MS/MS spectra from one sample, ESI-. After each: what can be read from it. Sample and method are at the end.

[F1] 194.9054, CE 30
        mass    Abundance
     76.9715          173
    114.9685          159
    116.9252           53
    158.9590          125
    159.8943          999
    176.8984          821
Reads as inorganic or metal-containing ion. RT 278 s.

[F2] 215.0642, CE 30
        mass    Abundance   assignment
     59.0130          525    C2H3O2-
     66.0325          231
     69.0353          142     C4H5O-
     74.0236          392   C2H4NO2-
     84.0471          104    C4H6NO-
     87.0095          266    C3H3O3-
    100.0413          285   C4H6NO2-
    128.0325          999
Ion formula probably C8H11N2O5-. RT 281 s.

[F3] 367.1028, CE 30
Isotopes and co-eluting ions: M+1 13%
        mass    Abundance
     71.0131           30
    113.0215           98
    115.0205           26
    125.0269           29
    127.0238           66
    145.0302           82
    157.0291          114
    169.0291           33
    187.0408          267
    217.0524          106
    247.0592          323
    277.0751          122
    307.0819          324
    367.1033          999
Mass differences fit C2H4O2 to 307.0819, C6H12O6 to 187.0408. Small ions: 71.0131 C3H3O2-. RT 282 s.

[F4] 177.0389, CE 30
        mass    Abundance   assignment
     59.0129          776    C2H3O2-
     59.0196          239
     73.0305          862    C3H5O2-
    114.9748          999
The ion is C6H9O6-. The spectrum may be mixed. RT 282 s.

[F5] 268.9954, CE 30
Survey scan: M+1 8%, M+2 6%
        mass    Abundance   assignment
     99.0076           83    C4H3O3-
    129.0190          999    C5H5O4-
    174.0170          223
    189.0381          515    C7H9O6-
Likely formula C7H10O9S ([M-H]-, ion C7H9O9S-). RT 283 s.
Candidates for C7H10O9S [M-H]-, with the chance of each: COC1=C(OS(=O)(=O)O)C(=O)OC1C(O)CO (in silico) 0.13; COC1=C(OS(=O)(=O)O)C(C(O)CO)OC1=O (in silico) 0.08; none of these 0.79

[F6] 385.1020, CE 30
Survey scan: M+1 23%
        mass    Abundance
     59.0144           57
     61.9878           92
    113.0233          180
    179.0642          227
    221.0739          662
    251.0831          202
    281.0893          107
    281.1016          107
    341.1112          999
Mass differences fit CO2 to 341.1112. Small ions: 59.0144 C2H3O2-. RT 284 s.

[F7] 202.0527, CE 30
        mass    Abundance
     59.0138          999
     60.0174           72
Tentative formulas, best first: C8H12NO3S- (score 0.64, explains 77%); C11H8NO3- (score 0.15, explains 74%). If right, neutral C8H13NO3S, [M-H]-. Small ions: 59.0138 C2H3O2-. The spectrum may be mixed. RT 284 s.

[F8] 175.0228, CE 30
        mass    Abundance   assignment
     59.0147          999    C2H3O2-
     72.9977           50
    114.9745           47
The ion is C6H7O6-. A better scan would help confirm this. The spectrum may be mixed. RT 286 s.

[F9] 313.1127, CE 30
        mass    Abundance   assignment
     59.0140          999    C2H3O2-
     71.0127           66    C3H3O2-
     89.0213          483
     89.0278          112
     91.0392          338    C3H7O3-
    101.0237          753    C4H5O3-
    113.0215          168
    119.0305          215
    119.0424           86
    161.0404          500
Likely formula C11H22O10 ([M-H]-, ion C11H21O10-). A better scan would help confirm this. RT 286 s.
Candidates for C11H22O10 [M-H]-, with the chance of each: OCC(O)C(O)C(O)COC1OC(CO)C(O)C(O)C1O 0.06; 4-O-(beta-Glucopyranosyl)-ribitol, OCC(O)C(O)C(CO)OC1OC(CO)C(O)C(O)C1O 0.04; none of these 0.90

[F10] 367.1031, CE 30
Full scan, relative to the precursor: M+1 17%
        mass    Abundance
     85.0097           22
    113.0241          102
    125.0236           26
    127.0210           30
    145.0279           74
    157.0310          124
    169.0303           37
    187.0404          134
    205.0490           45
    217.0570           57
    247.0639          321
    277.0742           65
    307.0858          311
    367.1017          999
Tentative formulas, best first: C14H23O9S- (score 0.22, explains 100%). Mass differences fit C6H10O5 to 205.0490, C6H12O6 to 187.0404. RT 286 s.

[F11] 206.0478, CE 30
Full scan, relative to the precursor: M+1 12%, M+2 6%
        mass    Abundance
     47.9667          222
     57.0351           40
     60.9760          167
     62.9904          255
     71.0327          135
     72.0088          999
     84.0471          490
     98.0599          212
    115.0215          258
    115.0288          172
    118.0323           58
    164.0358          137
Tentative formulas, best first: C7H12NO4S- (score 0.84, explains 87%). If right, neutral C7H13NO4S, [M-H]-. Assuming C7H12NO4S-: main product ions: 118.0323 C4H8NOS-, 115.0215 C5H7OS-, 98.0599 C5H8NO-, 84.0471 C4H6NO-, 72.0088 C2H2NO2-, 62.9904 CH3OS-, 60.9760 CHOS-, 57.0351 C3H5O-. RT 287 s.

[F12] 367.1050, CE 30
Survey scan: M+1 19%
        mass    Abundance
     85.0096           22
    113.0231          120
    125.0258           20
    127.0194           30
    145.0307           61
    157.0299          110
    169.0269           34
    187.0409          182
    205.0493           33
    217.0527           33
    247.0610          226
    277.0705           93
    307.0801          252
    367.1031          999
Mass differences fit C6H12O6 to 187.0409. RT 287 s.

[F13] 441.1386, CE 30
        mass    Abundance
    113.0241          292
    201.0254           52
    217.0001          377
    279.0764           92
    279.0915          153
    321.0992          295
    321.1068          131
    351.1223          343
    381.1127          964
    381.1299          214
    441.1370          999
The ion is C20H25O11-. A better scan would help confirm this. RT 288 s.

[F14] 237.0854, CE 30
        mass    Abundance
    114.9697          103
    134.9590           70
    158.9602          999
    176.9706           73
Ion formula probably C11H13N2O4-. Some main peaks are unassigned, so the spectrum may be mixed. The spectrum may be mixed. RT 289 s.

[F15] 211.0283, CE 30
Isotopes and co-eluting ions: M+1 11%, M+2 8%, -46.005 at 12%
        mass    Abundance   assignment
     57.9770          943       CNS-
     72.9940           96
     98.0084          446    C4H4NS-
    123.0011          499   C5H3N2S-
    124.0161          878  C4H2N3O2-
    125.0209          126
    140.0248          999
    150.0160          827
    169.0111          439
The ion is C7H7N4O2S-. RT 290 s.

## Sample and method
Instrument: ABI Sciex 6600 TripleTOF
Study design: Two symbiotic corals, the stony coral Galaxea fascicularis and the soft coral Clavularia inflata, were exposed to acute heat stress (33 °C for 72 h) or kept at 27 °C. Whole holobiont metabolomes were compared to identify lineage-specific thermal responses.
Run type: pooled QC
Method: HILIC, negative mode
Sample metadata: chromatography: HILIC; ACQUITY UPLC BEH Amide (100 x 2.1mm,1.7um); sample source: holobiont; material: Holobiont
Project: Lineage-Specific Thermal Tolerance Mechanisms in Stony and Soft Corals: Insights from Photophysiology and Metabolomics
